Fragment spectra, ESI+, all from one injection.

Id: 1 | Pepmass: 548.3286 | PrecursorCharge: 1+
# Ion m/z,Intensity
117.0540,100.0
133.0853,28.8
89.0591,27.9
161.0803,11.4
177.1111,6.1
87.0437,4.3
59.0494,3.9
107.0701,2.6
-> [M+NH4]+ of C23H46O13, probably COC(=O)COCCOCCOCCOCCOCCOCCOCCOCCOCCOCCO. Class: Carboxylic acids and derivatives. It comes off at 267 s.
Peak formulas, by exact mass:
- 177.1111 C8H17O4+
- 161.0803 C7H13O4+
- 133.0853 C6H13O3+
- 117.0540 C5H9O3+
- 89.0591 C4H9O2+
- 87.0437 C4H7O2+
Possible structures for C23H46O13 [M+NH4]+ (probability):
- COC(=O)COCCOCCOCCOCCOCCOCCOCCOCCOCCOCCO, p=0.73
- O=C(O)CCOCCOCCOCCOCCOCCOCCOCCOCCOCCOCCO, p=0.04
- not listed, p=0.23

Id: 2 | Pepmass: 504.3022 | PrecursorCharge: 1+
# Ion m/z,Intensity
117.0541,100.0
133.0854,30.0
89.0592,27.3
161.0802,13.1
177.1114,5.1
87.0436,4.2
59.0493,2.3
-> [M+NH4]+ of C21H42O12, probably COC(=O)COCCOCCOCCOCCOCCOCCOCCOCCOCCO. Class: Carboxylic acids and derivatives. It comes off at 259 s.
Peak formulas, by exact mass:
- 177.1114 C8H17O4+
- 161.0802 C7H13O4+
- 133.0854 C6H13O3+
- 117.0541 C5H9O3+
- 89.0592 C4H9O2+
- 87.0436 C4H7O2+
Possible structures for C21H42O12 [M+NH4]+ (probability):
- COC(=O)COCCOCCOCCOCCOCCOCCOCCOCCOCCO, p=0.79
- not listed, p=0.21

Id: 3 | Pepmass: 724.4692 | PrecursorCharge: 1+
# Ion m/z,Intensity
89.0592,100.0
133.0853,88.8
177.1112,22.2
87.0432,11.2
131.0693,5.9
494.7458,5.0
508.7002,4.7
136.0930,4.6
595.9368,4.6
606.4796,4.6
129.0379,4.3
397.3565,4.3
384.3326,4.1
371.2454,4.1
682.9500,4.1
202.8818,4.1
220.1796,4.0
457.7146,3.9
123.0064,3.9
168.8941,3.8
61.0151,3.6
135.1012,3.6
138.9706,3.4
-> Tentative composition C32H70NO16+. It comes off at 265 s.
Peak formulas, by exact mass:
- 177.1112 C8H17O4+
- 133.0853 C6H13O3+
- 131.0693 C6H11O3+
- 89.0592 C4H9O2+
- 87.0432 C4H7O2+
Possible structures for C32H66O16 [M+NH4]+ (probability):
- OCCOCCOCCOCCOCCOCCOCCOCCCCOCCOCCOCCOCCOCCOCCOCCO (in silico), p=0.11
- CCOCCOCCOCCOCCOCCOCCOCCOCCOCCOCCOCCOCCOCCOCCOCCO, p=0.04
- not listed, p=0.85

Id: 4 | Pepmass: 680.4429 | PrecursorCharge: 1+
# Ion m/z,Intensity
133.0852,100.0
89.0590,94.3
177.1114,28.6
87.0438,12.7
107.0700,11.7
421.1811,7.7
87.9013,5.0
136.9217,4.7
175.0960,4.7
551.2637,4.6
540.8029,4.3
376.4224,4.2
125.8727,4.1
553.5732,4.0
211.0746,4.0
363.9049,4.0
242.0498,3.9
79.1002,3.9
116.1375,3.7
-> Tentatively OCCOCCOCCOCCOCCOCCOCCCCOCCOCCOCCOCCOCCOCCOCCO or a related isomer (C30H62O15, [M+NH4]+). Class: Organooxygen compounds. It comes off at 257 s.
Peak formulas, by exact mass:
- 211.0746 C14H11O2+
- 177.1114 C8H17O4+
- 175.0960 C8H15O4+
- 133.0852 C6H13O3+
- 107.0700 C4H11O3+
- 89.0590 C4H9O2+
- 87.0438 C4H7O2+
Possible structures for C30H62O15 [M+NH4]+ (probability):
- CCOCCOCCOCCOCCOCCOCCOCCOCCOCCOCCOCCOCCOCCOCCO, p=0.30
- OCCOCCOCCOCCOCCOCCOCCCCOCCOCCOCCOCCOCCOCCOCCO, p=0.17
- not listed, p=0.53

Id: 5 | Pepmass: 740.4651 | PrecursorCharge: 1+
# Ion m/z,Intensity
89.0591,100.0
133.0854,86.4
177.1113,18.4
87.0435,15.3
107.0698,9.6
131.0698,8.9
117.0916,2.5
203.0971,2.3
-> [M+NH4]+ of C32H66O17, probably HO-PEG16-OH, OCCOCCOCCOCCOCCOCCOCCOCCOCCOCCOCCOCCOCCOCCOCCOCCO. Class: Organooxygen compounds. It comes off at 272 s.
Peak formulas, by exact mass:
- 177.1113 C8H17O4+
- 133.0854 C6H13O3+
- 131.0698 C6H11O3+
- 107.0698 C4H11O3+
- 89.0591 C4H9O2+
- 87.0435 C4H7O2+
Possible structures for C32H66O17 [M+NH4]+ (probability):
- HO-PEG16-OH, OCCOCCOCCOCCOCCOCCOCCOCCOCCOCCOCCOCCOCCOCCOCCOCCO, p=0.83
- not listed, p=0.17

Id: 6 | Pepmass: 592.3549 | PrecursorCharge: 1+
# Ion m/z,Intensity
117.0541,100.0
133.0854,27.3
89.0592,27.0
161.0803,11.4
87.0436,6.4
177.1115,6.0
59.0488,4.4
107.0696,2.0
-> [M+NH4]+ of C25H50O14, probably COC(=O)COCCOCCOCCOCCOCCOCCOCCOCCOCCOCCOCCO. Class: Carboxylic acids and derivatives. It comes off at 276 s.
Peak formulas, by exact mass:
- 177.1115 C8H17O4+
- 161.0803 C7H13O4+
- 133.0854 C6H13O3+
- 117.0541 C5H9O3+
- 89.0592 C4H9O2+
- 87.0436 C4H7O2+
- 59.0488 C3H7O+
Possible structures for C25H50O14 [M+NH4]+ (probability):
- COC(=O)COCCOCCOCCOCCOCCOCCOCCOCCOCCOCCOCCO, p=0.74
- not listed, p=0.26

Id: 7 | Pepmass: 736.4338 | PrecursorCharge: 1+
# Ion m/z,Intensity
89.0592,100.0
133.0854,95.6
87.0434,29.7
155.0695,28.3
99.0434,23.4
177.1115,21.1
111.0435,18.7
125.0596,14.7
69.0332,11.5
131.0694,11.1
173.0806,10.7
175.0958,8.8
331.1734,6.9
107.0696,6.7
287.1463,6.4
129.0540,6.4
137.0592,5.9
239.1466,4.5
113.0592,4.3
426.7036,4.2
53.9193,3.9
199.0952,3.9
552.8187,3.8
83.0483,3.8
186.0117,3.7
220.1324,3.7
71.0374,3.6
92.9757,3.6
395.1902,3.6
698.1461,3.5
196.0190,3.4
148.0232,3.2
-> C32H66NO17+; most likely C32H62O17 as [M+NH4]+. No structure assigned. It comes off at 260 s.
Peak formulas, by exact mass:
- 331.1734 C16H27O7+
- 177.1115 C8H17O4+
- 175.0958 C8H15O4+
- 173.0806 C8H13O4+
- 155.0695 C8H11O3+
- 137.0592 C8H9O2+
- 133.0854 C6H13O3+
- 131.0694 C6H11O3+
- 129.0540 C6H9O3+
- 125.0596 C7H9O2+
- 113.0592 C6H9O2+
- 111.0435 C6H7O2+
- 107.0696 C4H11O3+
- 99.0434 C5H7O2+
- 89.0592 C4H9O2+
- 87.0434 C4H7O2+
- 69.0332 C4H5O+
Possible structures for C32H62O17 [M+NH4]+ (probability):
- OCCOCCOCCOCCOCCOCCOCCOC1COC2C(OCCOCCOCCOCCOCCOCCO)COC12 (in silico), p=0.12
- not listed, p=0.88

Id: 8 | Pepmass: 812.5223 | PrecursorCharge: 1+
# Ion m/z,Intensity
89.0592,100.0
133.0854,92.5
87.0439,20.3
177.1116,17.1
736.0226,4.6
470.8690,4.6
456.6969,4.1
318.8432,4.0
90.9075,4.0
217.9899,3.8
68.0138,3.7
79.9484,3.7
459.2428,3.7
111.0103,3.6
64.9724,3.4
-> C36H78NO18+; most likely C36H74O18 as [M+NH4]+. No structure assigned. Class: Organooxygen compounds. It comes off at 278 s.
Peak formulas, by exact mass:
- 177.1116 C8H17O4+
- 133.0854 C6H13O3+
- 89.0592 C4H9O2+
- 87.0439 C4H7O2+
Possible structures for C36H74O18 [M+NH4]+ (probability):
- CCC(COCCOCCOCCOCCOCCO)(COCCOCCOCCOCCOCCO)COCCOCCOCCOCCOCCO, p=0.30
- CCC(COCCOCCOCCOCCO)(COCCOCCOCCOCCO)COCCOCCOCCOCCOCCOCCOCCO (in silico), p=0.05
- CCC(CO)(COCCOCCOCCOCCOCCOCCOCCO)COCCOCCOCCOCCOCCOCCOCCOCCO (in silico), p=0.04
- not listed, p=0.61

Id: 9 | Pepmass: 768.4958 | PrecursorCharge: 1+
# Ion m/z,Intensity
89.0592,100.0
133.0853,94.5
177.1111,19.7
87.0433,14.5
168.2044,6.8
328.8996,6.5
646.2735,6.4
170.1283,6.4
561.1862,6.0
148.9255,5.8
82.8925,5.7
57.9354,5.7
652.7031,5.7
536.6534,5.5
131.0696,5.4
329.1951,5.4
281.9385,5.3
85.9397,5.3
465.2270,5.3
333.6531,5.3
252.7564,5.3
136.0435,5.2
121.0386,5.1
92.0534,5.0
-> C34H74NO17+; most likely C34H70O17 as [M+NH4]+. No structure assigned. Class: Organooxygen compounds. This scan alone may not settle the call. It comes off at 274 s.
Peak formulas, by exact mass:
- 329.1951 C17H29O6+
- 177.1111 C8H17O4+
- 133.0853 C6H13O3+
- 131.0696 C6H11O3+
- 89.0592 C4H9O2+
- 87.0433 C4H7O2+

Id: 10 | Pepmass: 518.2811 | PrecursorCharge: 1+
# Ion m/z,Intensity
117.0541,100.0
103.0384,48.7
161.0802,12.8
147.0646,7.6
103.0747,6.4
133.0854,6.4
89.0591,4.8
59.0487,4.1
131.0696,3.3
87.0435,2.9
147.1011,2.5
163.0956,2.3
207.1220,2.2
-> [M+NH4]+ of C21H40O13; best candidate, uncertain: COC(=O)COCCOCCOCCOCCOCCOCCOCCOCCOCC(=O)O. Class: Carboxylic acids and derivatives. It comes off at 262 s.
Peak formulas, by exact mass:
- 161.0802 C7H13O4+
- 147.0646 C6H11O4+
- 133.0854 C6H13O3+
- 117.0541 C5H9O3+
- 103.0747 C5H11O2+
- 103.0384 C4H7O3+
- 89.0591 C4H9O2+
- 59.0487 C3H7O+
Possible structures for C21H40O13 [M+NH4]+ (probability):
- COC(=O)COCCOCCOCCOCCOCCOCCOCCOCCOCC(=O)O, p=0.67
- not listed, p=0.33

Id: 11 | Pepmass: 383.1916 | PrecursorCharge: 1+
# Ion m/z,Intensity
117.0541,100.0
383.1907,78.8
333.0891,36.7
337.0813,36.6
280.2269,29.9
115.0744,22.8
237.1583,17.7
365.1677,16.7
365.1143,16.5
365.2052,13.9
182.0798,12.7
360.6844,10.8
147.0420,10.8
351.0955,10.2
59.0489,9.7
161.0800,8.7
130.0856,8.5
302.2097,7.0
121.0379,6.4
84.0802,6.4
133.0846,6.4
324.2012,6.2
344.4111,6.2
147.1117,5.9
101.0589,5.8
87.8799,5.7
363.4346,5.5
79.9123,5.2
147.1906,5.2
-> Tentative composition C16H31O10+. It comes off at 271 s.

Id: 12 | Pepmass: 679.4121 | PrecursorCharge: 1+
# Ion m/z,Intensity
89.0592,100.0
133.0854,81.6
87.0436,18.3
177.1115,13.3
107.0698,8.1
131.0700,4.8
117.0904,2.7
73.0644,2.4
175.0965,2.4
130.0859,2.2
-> [M+H]+ of C30H62O16, probably HO-PEG15-OH, OCCOCCOCCOCCOCCOCCOCCOCCOCCOCCOCCOCCOCCOCCOCCO. Class: Organooxygen compounds. It comes off at 265 s.
Peak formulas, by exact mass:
- 177.1115 C8H17O4+
- 133.0854 C6H13O3+
- 131.0700 C6H11O3+
- 107.0698 C4H11O3+
- 89.0592 C4H9O2+
- 87.0436 C4H7O2+
Possible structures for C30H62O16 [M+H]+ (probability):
- HO-PEG15-OH, OCCOCCOCCOCCOCCOCCOCCOCCOCCOCCOCCOCCOCCOCCOCCO, p=0.86
- not listed, p=0.14

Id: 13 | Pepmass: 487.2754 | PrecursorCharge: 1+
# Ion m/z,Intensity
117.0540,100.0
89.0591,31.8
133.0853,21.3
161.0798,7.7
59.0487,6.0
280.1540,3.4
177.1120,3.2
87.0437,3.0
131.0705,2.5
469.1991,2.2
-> [M+H]+ of C21H42O12; best candidate, uncertain: COC(=O)COCCOCCOCCOCCOCCOCCOCCOCCOCCO. Class: Carboxylic acids and derivatives. It comes off at 259 s.
Peak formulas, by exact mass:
- 161.0798 C7H13O4+
- 133.0853 C6H13O3+
- 117.0540 C5H9O3+
- 89.0591 C4H9O2+
- 59.0487 C3H7O+
Possible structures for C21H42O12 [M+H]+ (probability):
- COC(=O)COCCOCCOCCOCCOCCOCCOCCOCCOCCO, p=0.63
- O=C(O)CCOCCOCCOCCOCCOCCOCCOCCOCCOCCO, p=0.07
- not listed, p=0.30

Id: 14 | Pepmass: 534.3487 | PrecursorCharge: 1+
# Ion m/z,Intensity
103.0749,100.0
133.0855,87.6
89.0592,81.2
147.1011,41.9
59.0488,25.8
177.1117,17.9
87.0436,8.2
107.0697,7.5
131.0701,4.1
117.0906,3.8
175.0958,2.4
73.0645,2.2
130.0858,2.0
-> [M+NH4]+ of C23H48O12, probably COCCOCCOCCOCCOCCOCCOCCOCCOCCOCCOCCO. Class: Organooxygen compounds. It comes off at 263 s.
Peak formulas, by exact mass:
- 177.1117 C8H17O4+
- 147.1011 C7H15O3+
- 133.0855 C6H13O3+
- 131.0701 C6H11O3+
- 107.0697 C4H11O3+
- 103.0749 C5H11O2+
- 89.0592 C4H9O2+
- 87.0436 C4H7O2+
- 59.0488 C3H7O+
Possible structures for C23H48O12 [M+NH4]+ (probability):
- COCCOCCOCCOCCOCCOCCOCCOCCOCCOCCOCCO, p=0.72
- not listed, p=0.28

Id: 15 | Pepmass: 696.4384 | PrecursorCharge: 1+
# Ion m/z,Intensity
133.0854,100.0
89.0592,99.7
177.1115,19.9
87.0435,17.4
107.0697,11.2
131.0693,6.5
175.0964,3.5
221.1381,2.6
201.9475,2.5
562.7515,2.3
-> [M+NH4]+ of C30H62O16, probably HO-PEG15-OH, OCCOCCOCCOCCOCCOCCOCCOCCOCCOCCOCCOCCOCCOCCOCCO. Class: Organooxygen compounds. It comes off at 264 s.
Peak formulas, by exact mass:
- 177.1115 C8H17O4+
- 133.0854 C6H13O3+
- 131.0693 C6H11O3+
- 107.0697 C4H11O3+
- 89.0592 C4H9O2+
- 87.0435 C4H7O2+
Possible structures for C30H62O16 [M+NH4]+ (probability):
- HO-PEG15-OH, OCCOCCOCCOCCOCCOCCOCCOCCOCCOCCOCCOCCOCCOCCOCCO, p=0.89
- not listed, p=0.11

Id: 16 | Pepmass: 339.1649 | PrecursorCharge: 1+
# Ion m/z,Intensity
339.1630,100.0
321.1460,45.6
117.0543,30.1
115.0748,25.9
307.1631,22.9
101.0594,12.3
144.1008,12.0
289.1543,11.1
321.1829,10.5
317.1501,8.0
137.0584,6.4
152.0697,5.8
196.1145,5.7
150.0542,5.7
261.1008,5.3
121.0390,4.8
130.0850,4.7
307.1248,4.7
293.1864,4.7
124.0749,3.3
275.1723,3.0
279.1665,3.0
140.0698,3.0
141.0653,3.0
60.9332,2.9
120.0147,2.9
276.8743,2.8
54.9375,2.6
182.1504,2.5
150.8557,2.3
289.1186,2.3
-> Tentative composition C14H27O9+. This scan alone may not settle the call. It comes off at 256 s.

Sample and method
Source given for the study: environmental samples
Mass spectrometer: LTQ Orbitrap Elite
Study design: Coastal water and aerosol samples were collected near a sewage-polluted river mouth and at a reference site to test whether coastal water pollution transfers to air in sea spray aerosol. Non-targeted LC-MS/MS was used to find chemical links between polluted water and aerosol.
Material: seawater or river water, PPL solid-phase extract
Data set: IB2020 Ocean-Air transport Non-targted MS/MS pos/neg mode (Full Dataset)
